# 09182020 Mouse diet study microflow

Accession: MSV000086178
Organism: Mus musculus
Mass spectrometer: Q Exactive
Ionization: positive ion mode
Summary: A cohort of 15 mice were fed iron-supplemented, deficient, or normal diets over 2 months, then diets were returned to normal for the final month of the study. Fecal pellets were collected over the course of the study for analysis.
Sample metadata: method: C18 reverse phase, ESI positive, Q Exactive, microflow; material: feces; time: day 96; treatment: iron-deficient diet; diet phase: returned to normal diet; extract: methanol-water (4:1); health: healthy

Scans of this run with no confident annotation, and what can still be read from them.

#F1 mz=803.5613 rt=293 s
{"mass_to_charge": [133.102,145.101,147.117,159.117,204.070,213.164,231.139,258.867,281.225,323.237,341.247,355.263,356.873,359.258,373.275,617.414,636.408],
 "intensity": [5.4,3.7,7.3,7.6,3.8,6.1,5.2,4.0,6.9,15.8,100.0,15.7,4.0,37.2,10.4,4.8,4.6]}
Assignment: Low-mass fragments fit 159.117 C12H15+, 147.117 C11H15+, 133.102 C10H13+.

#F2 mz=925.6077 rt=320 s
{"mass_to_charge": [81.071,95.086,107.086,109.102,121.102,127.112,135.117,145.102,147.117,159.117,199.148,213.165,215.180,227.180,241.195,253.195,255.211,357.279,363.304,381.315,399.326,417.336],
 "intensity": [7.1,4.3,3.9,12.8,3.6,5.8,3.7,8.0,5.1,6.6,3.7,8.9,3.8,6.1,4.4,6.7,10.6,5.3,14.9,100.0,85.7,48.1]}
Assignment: Low-mass fragments fit 159.117 C12H15+, 147.117 C11H15+, 145.102 C11H13+, 127.112 C8H15O+, 109.102 C8H13+.

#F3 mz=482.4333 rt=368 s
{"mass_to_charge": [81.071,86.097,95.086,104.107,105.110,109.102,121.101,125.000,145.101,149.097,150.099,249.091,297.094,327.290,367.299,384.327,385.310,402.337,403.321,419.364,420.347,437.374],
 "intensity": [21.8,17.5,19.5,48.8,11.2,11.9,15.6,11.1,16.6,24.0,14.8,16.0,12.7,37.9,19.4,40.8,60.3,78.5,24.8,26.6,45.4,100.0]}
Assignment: Low-mass fragments fit 149.097 C10H13O+, 145.101 C11H13+, 109.102 C8H13+, 104.107 C5H14NO+, 95.086 C7H11+, 86.097 C5H12N+, 81.071 C6H9+. Often a marker: 104.107 (choline); isomers are possible.

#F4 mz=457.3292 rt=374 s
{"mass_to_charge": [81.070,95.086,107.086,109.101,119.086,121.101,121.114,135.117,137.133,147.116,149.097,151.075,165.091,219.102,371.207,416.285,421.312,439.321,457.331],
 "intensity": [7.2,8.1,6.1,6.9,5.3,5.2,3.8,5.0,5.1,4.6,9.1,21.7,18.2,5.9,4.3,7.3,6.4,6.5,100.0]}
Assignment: Low-mass fragments fit 165.091 C10H13O2+, 149.097 C10H13O+, 137.133 C10H17+, 135.117 C10H15+, 119.086 C9H11+, 109.101 C8H13+, 107.086 C8H11+, 95.086 C7H11+, 81.070 C6H9+.
